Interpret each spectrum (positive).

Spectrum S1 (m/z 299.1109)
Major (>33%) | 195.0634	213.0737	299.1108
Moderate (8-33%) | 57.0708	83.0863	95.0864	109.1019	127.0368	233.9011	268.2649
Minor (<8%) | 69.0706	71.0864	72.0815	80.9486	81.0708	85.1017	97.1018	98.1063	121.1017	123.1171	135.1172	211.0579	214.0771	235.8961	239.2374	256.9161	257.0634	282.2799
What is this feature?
Best ion formula, uncertain: C12H20NaO7+. Estimated probability 0.77. tR 356 s.
Peak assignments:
- 57.0708: C4H9+
- 69.0706: C5H9+
- 71.0864: C5H11+
- 81.0708: C6H9+
- 83.0863: C6H11+
- 85.1017: C6H13+
- 95.0864: C7H11+
- 97.1018: C7H13+
- 109.1019: C8H13+
- 121.1017: C9H13+
- 123.1171: C9H15+
- 127.0368: C4H8NaO3+
- 135.1172: C10H15+
- 195.0634: C8H12NaO4+
- 211.0579: C8H12NaO5+
- 213.0737: C8H14NaO5+
- 257.0634: C9H14NaO7+
- 299.1108: C12H20NaO7+ precursor

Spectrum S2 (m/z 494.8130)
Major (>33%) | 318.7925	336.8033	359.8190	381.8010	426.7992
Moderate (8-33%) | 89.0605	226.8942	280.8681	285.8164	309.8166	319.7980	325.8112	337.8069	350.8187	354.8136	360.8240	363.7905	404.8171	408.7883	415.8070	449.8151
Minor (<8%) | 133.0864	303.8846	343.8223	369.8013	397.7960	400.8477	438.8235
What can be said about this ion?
Reads as inorganic or metal-containing ion. Estimated probability 0.80. tR 348 s.

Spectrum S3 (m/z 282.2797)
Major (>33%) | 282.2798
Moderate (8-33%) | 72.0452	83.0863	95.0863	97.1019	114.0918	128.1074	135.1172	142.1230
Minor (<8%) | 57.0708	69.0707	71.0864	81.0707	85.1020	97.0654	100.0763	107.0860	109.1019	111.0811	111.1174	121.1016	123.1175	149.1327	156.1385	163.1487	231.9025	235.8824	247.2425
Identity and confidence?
A weak lead: FA 16:1 amide of dimethylamine, C18H35NO, [M+H]+. Estimated probability 0.58. tR 350 s.
Peak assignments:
- 57.0708: C4H9+
- 69.0707: C5H9+
- 71.0864: C5H11+
- 72.0452: C3H6NO+
- 81.0707: C6H9+
- 83.0863: C6H11+
- 85.1020: C6H13+
- 95.0863: C7H11+
- 97.0654: C6H9O+
- 97.1019: C7H13+
- 100.0763: C5H10NO+
- 107.0860: C8H11+
- 109.1019: C8H13+
- 111.0811: C7H11O+
- 111.1174: C8H15+
- 114.0918: C6H12NO+
- 121.1016: C9H13+
- 123.1175: C9H15+
- 128.1074: C7H14NO+
- 135.1172: C10H15+
- 142.1230: C8H16NO+
- 149.1327: C11H17+
- 156.1385: C9H18NO+
- 247.2425: C18H31+
- 282.2798: C18H36NO+ precursor

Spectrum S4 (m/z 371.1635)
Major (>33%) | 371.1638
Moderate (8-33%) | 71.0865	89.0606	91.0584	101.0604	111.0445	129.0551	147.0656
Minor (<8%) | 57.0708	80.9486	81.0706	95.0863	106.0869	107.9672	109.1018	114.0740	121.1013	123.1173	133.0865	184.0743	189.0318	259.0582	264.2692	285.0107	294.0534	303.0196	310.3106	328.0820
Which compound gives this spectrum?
Probably not a sample metabolite as such: magnesium adduct ion, MgC12H29NO10+. Estimated probability 0.53. tR 358 s.

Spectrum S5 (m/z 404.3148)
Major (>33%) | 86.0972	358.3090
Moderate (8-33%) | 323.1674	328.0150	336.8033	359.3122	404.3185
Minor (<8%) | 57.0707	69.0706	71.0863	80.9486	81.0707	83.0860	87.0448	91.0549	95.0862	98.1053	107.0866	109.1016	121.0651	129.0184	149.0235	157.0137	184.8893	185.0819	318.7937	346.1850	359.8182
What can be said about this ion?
By mass alone: 109.1016 C8H13+, 95.0862 C7H11+, 86.0972 C5H12N+. No confident formula. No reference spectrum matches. tR 352 s.

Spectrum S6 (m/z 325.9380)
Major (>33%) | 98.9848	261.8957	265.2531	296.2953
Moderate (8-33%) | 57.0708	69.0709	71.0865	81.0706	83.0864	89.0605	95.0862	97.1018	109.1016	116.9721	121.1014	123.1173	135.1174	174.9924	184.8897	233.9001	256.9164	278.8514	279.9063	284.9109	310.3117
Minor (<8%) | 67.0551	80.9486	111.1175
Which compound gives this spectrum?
Reads as inorganic or metal-containing ion. Estimated probability 0.80. tR 358 s.

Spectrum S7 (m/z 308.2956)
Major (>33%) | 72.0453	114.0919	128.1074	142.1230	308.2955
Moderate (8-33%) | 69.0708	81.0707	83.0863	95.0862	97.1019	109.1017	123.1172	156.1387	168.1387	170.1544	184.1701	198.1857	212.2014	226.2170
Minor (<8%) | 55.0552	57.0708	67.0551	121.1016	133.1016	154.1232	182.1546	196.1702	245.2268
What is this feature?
A weak lead: FA 18:2 amide of dimethylamine, C20H37NO, [M+H]+. Estimated probability 0.61. tR 355 s.
Peak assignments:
- 55.0552: C4H7+
- 57.0708: C4H9+
- 67.0551: C5H7+
- 69.0708: C5H9+
- 72.0453: C3H6NO+
- 81.0707: C6H9+
- 83.0863: C6H11+
- 95.0862: C7H11+
- 97.1019: C7H13+
- 109.1017: C8H13+
- 114.0919: C6H12NO+
- 121.1016: C9H13+
- 123.1172: C9H15+
- 128.1074: C7H14NO+
- 133.1016: C10H13+
- 142.1230: C8H16NO+
- 154.1232: C9H16NO+
- 156.1387: C9H18NO+
- 168.1387: C10H18NO+
- 170.1544: C10H20NO+
- 182.1546: C11H20NO+
- 184.1701: C11H22NO+
- 196.1702: C12H22NO+
- 198.1857: C12H24NO+
- 212.2014: C13H26NO+
- 226.2170: C14H28NO+
- 245.2268: C18H29+
- 308.2955: C20H38NO+ precursor

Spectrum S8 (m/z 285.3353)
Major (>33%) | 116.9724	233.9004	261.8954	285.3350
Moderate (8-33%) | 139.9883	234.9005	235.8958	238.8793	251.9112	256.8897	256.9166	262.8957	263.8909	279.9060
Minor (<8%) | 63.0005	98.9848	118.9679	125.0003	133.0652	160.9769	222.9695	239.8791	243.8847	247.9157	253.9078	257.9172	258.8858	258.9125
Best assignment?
Reads as inorganic or metal-containing ion. Estimated probability 0.80. tR 352 s.

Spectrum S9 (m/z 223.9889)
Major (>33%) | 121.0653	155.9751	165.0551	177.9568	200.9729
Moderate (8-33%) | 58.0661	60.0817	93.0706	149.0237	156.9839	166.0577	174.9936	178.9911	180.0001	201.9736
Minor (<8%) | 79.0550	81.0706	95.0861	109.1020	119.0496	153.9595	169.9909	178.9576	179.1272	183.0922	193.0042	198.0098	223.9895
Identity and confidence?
Reads as inorganic or metal-containing ion. This scan alone may not settle the call. Estimated probability 0.78. tR 358 s.

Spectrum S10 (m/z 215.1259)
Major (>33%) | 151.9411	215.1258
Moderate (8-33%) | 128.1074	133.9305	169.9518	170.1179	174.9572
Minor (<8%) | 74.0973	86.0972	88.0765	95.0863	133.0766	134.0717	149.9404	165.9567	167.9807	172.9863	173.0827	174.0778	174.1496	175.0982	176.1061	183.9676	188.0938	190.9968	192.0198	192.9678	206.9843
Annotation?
Best ion formula, uncertain: C9H20NaO4+. The call may need more than this one scan. tR 348 s.

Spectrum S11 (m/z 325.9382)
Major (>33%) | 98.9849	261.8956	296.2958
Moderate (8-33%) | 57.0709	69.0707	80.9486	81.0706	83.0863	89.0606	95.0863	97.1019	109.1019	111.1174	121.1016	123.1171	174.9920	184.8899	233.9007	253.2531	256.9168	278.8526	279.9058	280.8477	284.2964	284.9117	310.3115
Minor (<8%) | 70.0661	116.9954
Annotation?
Reads as inorganic or metal-containing ion. Estimated probability 0.80. tR 346 s.

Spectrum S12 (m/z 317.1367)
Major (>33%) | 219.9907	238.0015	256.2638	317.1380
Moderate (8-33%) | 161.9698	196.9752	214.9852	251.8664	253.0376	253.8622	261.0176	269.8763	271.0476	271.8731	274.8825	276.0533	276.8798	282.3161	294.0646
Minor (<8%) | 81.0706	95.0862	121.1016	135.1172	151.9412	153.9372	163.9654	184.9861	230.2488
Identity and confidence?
By mass alone: 135.1172 C10H15+, 121.1016 C9H13+, 95.0862 C7H11+, 81.0706 C6H9+. No confident formula. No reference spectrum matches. tR 360 s.

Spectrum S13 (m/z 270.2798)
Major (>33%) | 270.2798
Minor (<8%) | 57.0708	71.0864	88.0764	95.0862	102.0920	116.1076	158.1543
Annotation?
C17H36NO+; most likely C17H35NO as [M+H]+. No structure assigned. This scan alone may not settle the call. Estimated probability 0.92. tR 347 s.
Peak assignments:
- 57.0708: C4H9+
- 71.0864: C5H11+
- 88.0764: C4H10NO+
- 95.0862: C7H11+
- 102.0920: C5H12NO+
- 116.1076: C6H14NO+
- 158.1543: C9H20NO+
- 270.2798: C17H36NO+ precursor

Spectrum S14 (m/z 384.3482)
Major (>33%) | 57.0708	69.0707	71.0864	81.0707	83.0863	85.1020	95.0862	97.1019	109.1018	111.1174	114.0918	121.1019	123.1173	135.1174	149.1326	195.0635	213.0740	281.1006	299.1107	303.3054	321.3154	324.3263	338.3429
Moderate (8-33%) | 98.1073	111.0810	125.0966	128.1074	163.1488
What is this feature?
Ion formula C23H46NO3+; adduct and structure open. Estimated probability 0.99. tR 352 s.
Peak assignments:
- 57.0708: C4H9+
- 69.0707: C5H9+
- 71.0864: C5H11+
- 81.0707: C6H9+
- 83.0863: C6H11+
- 85.1020: C6H13+
- 95.0862: C7H11+
- 97.1019: C7H13+
- 109.1018: C8H13+
- 111.0810: C7H11O+
- 111.1174: C8H15+
- 114.0918: C6H12NO+
- 121.1019: C9H13+
- 123.1173: C9H15+
- 125.0966: C8H13O+
- 128.1074: C7H14NO+
- 135.1174: C10H15+
- 149.1326: C11H17+
- 163.1488: C12H19+
- 303.3054: C22H39+
- 321.3154: C22H41O+
- 324.3263: C21H42NO+
- 338.3429: C22H44NO+

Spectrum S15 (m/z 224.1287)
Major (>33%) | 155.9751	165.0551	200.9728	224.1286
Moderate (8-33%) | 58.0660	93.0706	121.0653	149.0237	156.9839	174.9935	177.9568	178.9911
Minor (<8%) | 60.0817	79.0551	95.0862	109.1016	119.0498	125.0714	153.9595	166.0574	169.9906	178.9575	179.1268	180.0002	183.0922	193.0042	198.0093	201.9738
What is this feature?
Best ion formula, uncertain: C12H18NO3+. tR 356 s.

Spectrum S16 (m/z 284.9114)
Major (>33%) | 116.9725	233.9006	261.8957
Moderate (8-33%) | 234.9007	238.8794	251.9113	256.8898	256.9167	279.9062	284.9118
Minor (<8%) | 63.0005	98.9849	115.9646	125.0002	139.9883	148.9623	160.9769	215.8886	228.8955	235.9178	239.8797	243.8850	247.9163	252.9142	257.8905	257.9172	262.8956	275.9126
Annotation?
Reads as inorganic or metal-containing ion. Estimated probability 0.80. tR 353 s.

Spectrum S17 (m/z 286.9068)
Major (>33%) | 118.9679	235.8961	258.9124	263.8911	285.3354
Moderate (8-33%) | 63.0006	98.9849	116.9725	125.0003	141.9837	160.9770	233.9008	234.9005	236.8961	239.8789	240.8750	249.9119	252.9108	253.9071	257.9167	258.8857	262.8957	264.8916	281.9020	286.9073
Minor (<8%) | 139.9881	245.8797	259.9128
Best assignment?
Reads as inorganic or metal-containing ion. Estimated probability 0.80. tR 351 s.

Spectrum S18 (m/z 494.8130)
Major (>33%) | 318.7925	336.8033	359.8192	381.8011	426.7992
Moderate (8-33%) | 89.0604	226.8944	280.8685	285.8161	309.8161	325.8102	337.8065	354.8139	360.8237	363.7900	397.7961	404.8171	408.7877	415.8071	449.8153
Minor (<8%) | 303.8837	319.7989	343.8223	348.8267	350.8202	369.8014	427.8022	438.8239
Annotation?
Reads as inorganic or metal-containing ion. Estimated probability 0.80. tR 359 s.

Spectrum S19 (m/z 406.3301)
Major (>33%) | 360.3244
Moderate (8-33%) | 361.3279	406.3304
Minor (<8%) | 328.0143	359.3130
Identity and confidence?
C23H45NNaO3+; most likely C23H45NO3 as [M+Na]+. No structure assigned. Estimated probability 0.71. tR 351 s.
Ranked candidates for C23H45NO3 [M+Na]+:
- Serinolamide A, CCCCCCCCCCCCCC=CCCC(=O)N(C)C(CO)COC: 0.26
- 11-(dodecanoylamino)undecanoic acid, CCCCCCCCCCCC(=O)NCCCCCCCCCCC(=O)O: 0.04
- other: 0.70
Peak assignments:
- 360.3244: C22H43NNaO+
- 406.3304: C23H45NNaO3+ precursor

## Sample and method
Species: Mus musculus
Mass spectrometer: Q Exactive Plus
Sample: material: cells; treatment: imidacloprid; strain: Neuro-2a
Dataset: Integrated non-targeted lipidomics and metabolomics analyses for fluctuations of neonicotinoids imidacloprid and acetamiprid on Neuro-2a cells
